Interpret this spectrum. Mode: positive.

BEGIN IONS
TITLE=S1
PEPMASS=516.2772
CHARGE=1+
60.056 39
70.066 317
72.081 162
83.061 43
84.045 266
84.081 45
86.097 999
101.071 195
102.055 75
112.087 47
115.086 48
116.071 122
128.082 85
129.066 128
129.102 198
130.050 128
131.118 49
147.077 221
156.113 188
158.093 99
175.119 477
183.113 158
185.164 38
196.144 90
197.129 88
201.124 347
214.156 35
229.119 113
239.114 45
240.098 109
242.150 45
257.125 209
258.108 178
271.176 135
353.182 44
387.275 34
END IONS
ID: Ion C21H38N7O8+, likely [M+H]+ of C21H37N7O8; structure open. Likely class: Polypeptides. A better scan would help confirm this. RT = 0.4 min.
Fragment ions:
70.066 C4H8N+
72.081 C4H10N+
83.061 C4H7N2+
84.045 C4H6NO+
84.081 C5H10N+
86.097 C5H12N+
101.071 C4H9N2O+
102.055 C4H8NO2+
112.087 C5H10N3+
115.086 C5H11N2O+
116.071 C5H10NO2+
128.082 C5H10N3O+
129.066 C5H9N2O2+
129.102 C6H13N2O+
130.050 C5H8NO3+
131.118 C6H15N2O+
147.077 C5H11N2O3+
156.113 C7H14N3O+
158.093 C6H12N3O2+
175.119 C6H15N4O2+
183.113 C9H15N2O2+
196.144 C10H18N3O+
197.129 C10H17N2O2+
201.124 C9H17N2O3+
239.114 C10H15N4O3+
240.098 C10H14N3O4+
242.150 C11H20N3O3+
257.125 C10H17N4O4+
258.108 C10H16N3O5+
271.176 C12H23N4O3+
353.182 C16H25N4O5+

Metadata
Source: Mus musculus
MS platform: Q Exactive
Preparation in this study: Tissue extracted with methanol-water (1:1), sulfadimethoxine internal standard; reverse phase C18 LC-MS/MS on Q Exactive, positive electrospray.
Extract: methanol-water (1:1)
Method: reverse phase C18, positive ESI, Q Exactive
Title: ABX 3D Mouse Plates 1-16
Tags: 3DMouse
